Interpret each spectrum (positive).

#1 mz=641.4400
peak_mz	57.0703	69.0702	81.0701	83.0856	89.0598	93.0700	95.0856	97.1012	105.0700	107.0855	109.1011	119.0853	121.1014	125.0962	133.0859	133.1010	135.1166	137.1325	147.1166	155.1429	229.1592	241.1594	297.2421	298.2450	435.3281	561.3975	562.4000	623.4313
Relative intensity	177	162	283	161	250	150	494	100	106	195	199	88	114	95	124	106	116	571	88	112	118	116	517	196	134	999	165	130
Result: Best ion formula, uncertain: C39H61O7+. Another ion of the same compound would help confirm this. Confidence 0.70. Elutes at 312 s.
Assigned peaks: 623.4313: C39H59O6+ | 435.3281: C30H43O2+ | 297.2421: C18H33O3+ | 241.1594: C17H21O+ | 229.1592: C16H21O+ | 155.1429: C10H19O+ | 147.1166: C11H15+ | 137.1325: C10H17+ | 135.1166: C10H15+ | 133.1010: C10H13+ | 125.0962: C8H13O+ | 121.1014: C9H13+ | 119.0853: C9H11+ | 109.1011: C8H13+ | 107.0855: C8H11+ | 105.0700: C8H9+ | 97.1012: C7H13+ | 95.0856: C7H11+ | 93.0700: C7H9+ | 83.0856: C6H11+ | 81.0701: C6H9+ | 69.0702: C5H9+ | 57.0703: C4H9+

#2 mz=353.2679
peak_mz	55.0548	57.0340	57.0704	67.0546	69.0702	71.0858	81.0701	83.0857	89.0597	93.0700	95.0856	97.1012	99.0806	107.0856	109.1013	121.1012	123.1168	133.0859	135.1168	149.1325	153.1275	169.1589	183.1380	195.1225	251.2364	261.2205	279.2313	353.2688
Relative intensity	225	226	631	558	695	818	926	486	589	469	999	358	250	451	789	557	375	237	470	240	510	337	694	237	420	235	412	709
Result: C21H37O4+; most likely C21H36O4 as [M+H]+. No structure assigned. Confidence 0.85. Elutes at 314 s.
Assigned peaks: 353.2688: C21H37O4+ (precursor) | 279.2313: C18H31O2+ | 261.2205: C18H29O+ | 251.2364: C17H31O+ | 183.1380: C11H19O2+ | 169.1589: C11H21O+ | 153.1275: C10H17O+ | 149.1325: C11H17+ | 135.1168: C10H15+ | 123.1168: C9H15+ | 121.1012: C9H13+ | 109.1013: C8H13+ | 107.0856: C8H11+ | 99.0806: C6H11O+ | 97.1012: C7H13+ | 95.0856: C7H11+ | 93.0700: C7H9+ | 83.0857: C6H11+ | 81.0701: C6H9+ | 71.0858: C5H11+ | 69.0702: C5H9+ | 67.0546: C5H7+ | 57.0704: C4H9+ | 57.0340: C3H5O+ | 55.0548: C4H7+

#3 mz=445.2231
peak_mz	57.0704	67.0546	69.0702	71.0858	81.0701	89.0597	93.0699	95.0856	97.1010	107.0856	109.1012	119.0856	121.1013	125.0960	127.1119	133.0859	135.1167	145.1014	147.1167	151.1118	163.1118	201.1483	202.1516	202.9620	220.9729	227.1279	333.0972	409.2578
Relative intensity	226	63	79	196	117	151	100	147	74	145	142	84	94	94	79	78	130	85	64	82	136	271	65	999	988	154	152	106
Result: [M+Na]+ of C20H38O7S, probably Docusate, CCCCC(CC)COC(=O)CC(C(=O)OCC(CC)CCCC)S(=O)(=O)O. A better scan would help confirm this. Confidence 0.80. Elutes at 313 s.
Ranked candidates for C20H38O7S [M+Na]+: 80% Docusate, CCCCC(CC)COC(=O)CC(C(=O)OCC(CC)CCCC)S(=O)(=O)O | 20% none of these
Assigned peaks: 333.0972: C12H22NaO7S+ | 227.1279: C12H19O4+ | 220.9729: C4H6NaO7S+ | 202.9620: C4H4NaO6S+ | 201.1483: C11H21O3+ | 163.1118: C11H15O+ | 151.1118: C10H15O+ | 147.1167: C11H15+ | 145.1014: C11H13+ | 135.1167: C10H15+ | 133.0859: C6H13O3+ | 127.1119: C8H15O+ | 125.0960: C8H13O+ | 121.1013: C9H13+ | 119.0856: C9H11+ | 109.1012: C8H13+ | 107.0856: C8H11+ | 97.1010: C7H13+ | 95.0856: C7H11+ | 93.0699: C7H9+ | 89.0597: C4H9O2+ | 81.0701: C6H9+ | 71.0858: C5H11+ | 69.0702: C5H9+ | 67.0546: C5H7+ | 57.0704: C4H9+ from *CCCC

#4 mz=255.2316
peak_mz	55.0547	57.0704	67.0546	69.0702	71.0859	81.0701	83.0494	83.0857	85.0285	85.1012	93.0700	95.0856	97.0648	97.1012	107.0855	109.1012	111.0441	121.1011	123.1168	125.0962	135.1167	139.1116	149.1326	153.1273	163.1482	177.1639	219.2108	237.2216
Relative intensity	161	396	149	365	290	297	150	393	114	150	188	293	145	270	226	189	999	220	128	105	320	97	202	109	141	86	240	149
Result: Composition C16H31O2+; not identified further. Confidence 1.00. Elutes at 316 s.
Assigned peaks: 237.2216: C16H29O+ | 219.2108: C16H27+ | 177.1639: C13H21+ | 153.1273: C10H17O+ | 139.1116: C9H15O+ | 135.1167: C10H15+ | 125.0962: C8H13O+ | 123.1168: C9H15+ | 121.1011: C9H13+ | 109.1012: C8H13+ | 107.0855: C8H11+ | 97.1012: C7H13+ | 97.0648: C6H9O+ | 95.0856: C7H11+ | 93.0700: C7H9+ | 85.1012: C6H13+ | 85.0285: C4H5O2+ | 83.0857: C6H11+ | 83.0494: C5H7O+ | 81.0701: C6H9+ | 71.0859: C5H11+ | 69.0702: C5H9+ | 67.0546: C5H7+ | 57.0704: C4H9+ | 55.0547: C4H7+

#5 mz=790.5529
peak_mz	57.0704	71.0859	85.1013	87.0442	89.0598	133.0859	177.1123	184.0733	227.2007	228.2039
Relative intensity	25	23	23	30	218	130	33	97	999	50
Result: Tentatively CCCCCCCCCCCC(=O)OCCOCCOCCOCCOCCOCCOCCOCCOCCOCCOCCOCCOCCO or a related isomer (C38H76O15, [M+NH4]+). A better scan would help confirm this. Confidence 0.66. Elutes at 317 s.
Ranked candidates for C38H76O15 [M+NH4]+: 66% CCCCCCCCCCCC(=O)OCCOCCOCCOCCOCCOCCOCCOCCOCCOCCOCCOCCOCCO | 34% none of these
Assigned peaks: 227.2007: C14H27O2+ | 133.0859: C6H13O3+ | 89.0598: C4H9O2+

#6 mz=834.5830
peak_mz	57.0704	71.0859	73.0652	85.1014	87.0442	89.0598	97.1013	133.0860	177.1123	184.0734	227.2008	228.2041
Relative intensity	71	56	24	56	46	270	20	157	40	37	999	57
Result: Likely CCCCCCCCCCCC(=O)OCCOCCOCCOCCOCCOCCOCCOCCOCCOCCOCCOCCOCCOCCO or a close isomer (C40H80O16, [M+NH4]+). Confidence 0.73. Elutes at 318 s.
Ranked candidates for C40H80O16 [M+NH4]+: 73% CCCCCCCCCCCC(=O)OCCOCCOCCOCCOCCOCCOCCOCCOCCOCCOCCOCCOCCOCCO | 27% none of these
Assigned peaks: 227.2008: C14H27O2+ | 177.1123: C8H17O4+ | 133.0860: C6H13O3+ | 89.0598: C4H9O2+ | 87.0442: C4H7O2+ | 85.1014: C6H13+ | 71.0859: C5H11+ | 57.0704: C4H9+

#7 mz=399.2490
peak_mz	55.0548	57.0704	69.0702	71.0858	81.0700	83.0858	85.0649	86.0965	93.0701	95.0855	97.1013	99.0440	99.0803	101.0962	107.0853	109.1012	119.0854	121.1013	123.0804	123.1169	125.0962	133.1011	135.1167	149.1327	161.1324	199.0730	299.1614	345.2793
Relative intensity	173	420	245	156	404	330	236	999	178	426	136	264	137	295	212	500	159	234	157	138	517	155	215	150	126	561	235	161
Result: Low-mass fragments fit 161.1324 C12H17+, 149.1327 C11H17+, 135.1167 C10H15+, 133.1011 C10H13+, 125.0962 C8H13O+, 123.1169 C9H15+, 121.1013 C9H13+, 119.0854 C9H11+, 109.1012 C8H13+, 107.0853 C8H11+, 101.0962 C6H13O+, 97.1013 C7H13+, 95.0855 C7H11+, 93.0701 C7H9+, 86.0965 C5H12N+, 85.0649 C5H9O+, 83.0858 C6H11+, 81.0700 C6H9+, 71.0858 C5H11+, 69.0702 C5H9+, 57.0704 C4H9+, 55.0548 C4H7+. Elutes at 318 s.

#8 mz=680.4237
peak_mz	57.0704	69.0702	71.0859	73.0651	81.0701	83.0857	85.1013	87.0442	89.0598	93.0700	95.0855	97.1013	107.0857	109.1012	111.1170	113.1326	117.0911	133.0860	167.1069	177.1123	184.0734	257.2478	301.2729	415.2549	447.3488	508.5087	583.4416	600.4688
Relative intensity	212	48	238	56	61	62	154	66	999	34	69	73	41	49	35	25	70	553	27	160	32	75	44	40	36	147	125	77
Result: Tentatively CCCCCCCCCCCCOCCOCCOCCOCCOCCOCCOCCOCCOCCOS(=O)(=O)O or a related isomer (C30H62O13S, [M+NH4]+). Class: Organic sulfuric acids and derivatives. Confidence 0.55. Elutes at 316 s.
Ranked candidates for C30H62O13S [M+NH4]+: 55% CCCCCCCCCCCCOCCOCCOCCOCCOCCOCCOCCOCCOCCOS(=O)(=O)O | 45% none of these
Assigned peaks: 583.4416: C30H63O10+ | 301.2729: C18H37O3+ | 257.2478: C16H33O2+ | 177.1123: C8H17O4+ | 133.0860: C6H13O3+ | 117.0911: C6H13O2+ | 109.1012: C8H13+ | 107.0857: C8H11+ | 97.1013: C7H13+ | 95.0855: C7H11+ | 89.0598: C4H9O2+ | 87.0442: C4H7O2+ | 85.1013: C6H13+ | 83.0857: C6H11+ | 81.0701: C6H9+ | 73.0651: C4H9O+ | 71.0859: C5H11+ | 69.0702: C5H9+ | 57.0704: C4H9+

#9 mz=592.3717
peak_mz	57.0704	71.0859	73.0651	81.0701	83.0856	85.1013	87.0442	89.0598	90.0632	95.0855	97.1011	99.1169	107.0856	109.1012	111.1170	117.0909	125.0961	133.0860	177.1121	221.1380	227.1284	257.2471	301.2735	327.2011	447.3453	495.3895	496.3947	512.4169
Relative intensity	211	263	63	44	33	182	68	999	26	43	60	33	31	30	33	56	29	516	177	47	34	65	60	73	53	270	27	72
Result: Tentatively CCCCCCCCCCCCOCCOCCOCCOCCOCCOCCOCCOS(=O)(=O)O or a related isomer (C26H54O11S, [M+NH4]+). Confidence 0.55. Elutes at 315 s.
Ranked candidates for C26H54O11S [M+NH4]+: 55% CCCCCCCCCCCCOCCOCCOCCOCCOCCOCCOCCOS(=O)(=O)O | 45% none of these
Assigned peaks: 495.3895: C26H55O8+ | 327.2011: C14H31O8+ | 301.2735: C18H37O3+ | 257.2471: C16H33O2+ | 221.1380: C10H21O5+ | 177.1121: C8H17O4+ | 133.0860: C6H13O3+ | 117.0909: C6H13O2+ | 97.1011: C7H13+ | 95.0855: C7H11+ | 89.0598: C4H9O2+ | 87.0442: C4H7O2+ | 85.1013: C6H13+ | 81.0701: C6H9+ | 73.0651: C4H9O+ | 71.0859: C5H11+ | 57.0704: C4H9+

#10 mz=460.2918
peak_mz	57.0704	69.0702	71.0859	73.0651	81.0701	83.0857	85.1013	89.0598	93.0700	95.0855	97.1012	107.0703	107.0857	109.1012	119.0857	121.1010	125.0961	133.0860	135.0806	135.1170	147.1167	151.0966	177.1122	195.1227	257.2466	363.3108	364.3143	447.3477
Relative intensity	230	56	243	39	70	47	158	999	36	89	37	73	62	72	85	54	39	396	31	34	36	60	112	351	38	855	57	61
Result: Tentatively CCCCCCCCCCCCOCCOCCOCCOCCOS(=O)(=O)O or a related isomer (C20H42O8S, [M+NH4]+). Confidence 0.55. Elutes at 312 s.
Ranked candidates for C20H42O8S [M+NH4]+: 55% CCCCCCCCCCCCOCCOCCOCCOCCOS(=O)(=O)O | 45% none of these
Assigned peaks: 363.3108: C20H43O5+ | 195.1227: C8H19O5+ | 177.1122: C8H17O4+ | 151.0966: C6H15O4+ | 133.0860: C6H13O3+ | 121.1010: C9H13+ | 119.0857: C9H11+ | 109.1012: C8H13+ | 107.0857: C8H11+ | 107.0703: C4H11O3+ | 95.0855: C7H11+ | 89.0598: C4H9O2+ | 85.1013: C6H13+ | 83.0857: C6H11+ | 81.0701: C6H9+ | 71.0859: C5H11+ | 69.0702: C5H9+ | 57.0704: C4H9+

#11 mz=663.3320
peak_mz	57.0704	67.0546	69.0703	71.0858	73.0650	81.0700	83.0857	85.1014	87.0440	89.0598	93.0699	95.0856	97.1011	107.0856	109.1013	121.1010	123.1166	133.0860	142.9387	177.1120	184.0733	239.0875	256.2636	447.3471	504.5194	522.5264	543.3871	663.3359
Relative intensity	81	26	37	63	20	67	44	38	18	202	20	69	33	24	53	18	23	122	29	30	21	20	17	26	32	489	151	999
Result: Low-mass fragments fit 109.1013 C8H13+, 97.1011 C7H13+, 95.0856 C7H11+, 89.0598 C4H9O2+, 85.1014 C6H13+, 83.0857 C6H11+, 81.0700 C6H9+, 71.0858 C5H11+, 69.0703 C5H9+, 67.0546 C5H7+, 57.0704 C4H9+. Commonly read as 89.0598 (polyethylene glycol unit), though other structures fit. Elutes at 314 s.

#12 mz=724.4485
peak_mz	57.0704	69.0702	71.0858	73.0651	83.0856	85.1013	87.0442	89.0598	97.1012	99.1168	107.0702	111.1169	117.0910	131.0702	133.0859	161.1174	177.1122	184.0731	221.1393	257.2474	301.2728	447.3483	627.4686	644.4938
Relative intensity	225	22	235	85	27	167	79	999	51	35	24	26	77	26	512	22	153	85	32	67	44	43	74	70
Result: C32H70NO14S+; most likely C32H66O14S as [M+NH4]+. No structure assigned. Confidence 0.73. Elutes at 315 s.
Ranked candidates for C32H66O14S [M+NH4]+: 43% CCCCCCCCCCCCOCCOCCOCCOCCOCCOCCOCCOCCOCCOCCOS(=O)(=O)O | 57% none of these
Assigned peaks: 627.4686: C32H67O11+ | 301.2728: C18H37O3+ | 257.2474: C16H33O2+ | 177.1122: C8H17O4+ | 133.0859: C6H13O3+ | 117.0910: C6H13O2+ | 97.1012: C7H13+ | 89.0598: C4H9O2+ | 87.0442: C4H7O2+ | 85.1013: C6H13+ | 73.0651: C4H9O+ | 71.0858: C5H11+ | 57.0704: C4H9+

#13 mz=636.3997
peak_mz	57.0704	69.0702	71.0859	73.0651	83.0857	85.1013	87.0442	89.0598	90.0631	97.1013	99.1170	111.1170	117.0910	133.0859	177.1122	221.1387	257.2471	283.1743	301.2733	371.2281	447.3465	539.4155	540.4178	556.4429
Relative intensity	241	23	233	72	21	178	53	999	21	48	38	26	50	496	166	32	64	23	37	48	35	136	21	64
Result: C28H62NO12S+; most likely C28H58O12S as [M+NH4]+. No structure assigned. Confidence 0.82. Elutes at 313 s.
Ranked candidates for C28H58O12S [M+NH4]+: 50% CCCCCCCCCCCCOCCOCCOCCOCCOCCOCCOCCOCCOS(=O)(=O)O | 50% none of these
Assigned peaks: 539.4155: C28H59O9+ | 371.2281: C16H35O9+ | 257.2471: C16H33O2+ | 177.1122: C8H17O4+ | 133.0859: C6H13O3+ | 117.0910: C6H13O2+ | 97.1013: C7H13+ | 89.0598: C4H9O2+ | 87.0442: C4H7O2+ | 85.1013: C6H13+ | 73.0651: C4H9O+ | 71.0859: C5H11+ | 57.0704: C4H9+

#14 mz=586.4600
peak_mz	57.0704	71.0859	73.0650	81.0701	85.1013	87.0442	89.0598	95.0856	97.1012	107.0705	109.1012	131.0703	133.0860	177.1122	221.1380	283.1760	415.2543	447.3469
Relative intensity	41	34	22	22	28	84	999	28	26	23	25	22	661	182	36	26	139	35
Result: Low-mass fragments fit 89.0598 C4H9O2+, 87.0442 C4H7O2+. Commonly read as 89.0598 (polyethylene glycol unit), though other structures fit. Elutes at 317 s.

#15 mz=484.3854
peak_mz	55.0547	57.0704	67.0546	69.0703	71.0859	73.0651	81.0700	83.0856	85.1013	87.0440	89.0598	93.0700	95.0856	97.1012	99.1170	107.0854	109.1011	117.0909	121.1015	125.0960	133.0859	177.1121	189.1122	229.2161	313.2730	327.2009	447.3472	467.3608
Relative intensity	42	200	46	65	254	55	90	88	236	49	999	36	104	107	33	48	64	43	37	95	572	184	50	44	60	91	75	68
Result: Tentatively CCCCCCCCCCOCCOCCOCCOCCOCCOCCOCCO or a related isomer (C24H50O8, [M+NH4]+). Confidence 0.65. Elutes at 311 s.
Ranked candidates for C24H50O8 [M+NH4]+: 65% CCCCCCCCCCOCCOCCOCCOCCOCCOCCOCCO | 35% none of these
Assigned peaks: 327.2009: C14H31O8+ | 229.2161: C14H29O2+ | 189.1122: C9H17O4+ | 177.1121: C8H17O4+ | 133.0859: C6H13O3+ | 125.0960: C8H13O+ | 117.0909: C6H13O2+ | 109.1011: C8H13+ | 107.0854: C8H11+ | 97.1012: C7H13+ | 95.0856: C7H11+ | 89.0598: C4H9O2+ | 87.0440: C4H7O2+ | 85.1013: C6H13+ | 83.0856: C6H11+ | 81.0700: C6H9+ | 73.0651: C4H9O+ | 71.0859: C5H11+ | 69.0703: C5H9+ | 67.0546: C5H7+ | 57.0704: C4H9+ | 55.0547: C4H7+

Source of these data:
Organism or sample type: Homo sapiens
Mass spectrometer: Q Exactive
Extract: ethanol-water (9:1)
Material: anal region
Clinical group: healthy
Method: C18 positive ESI, Q Exactive
Data set: Amerindians UrbanizationGradient
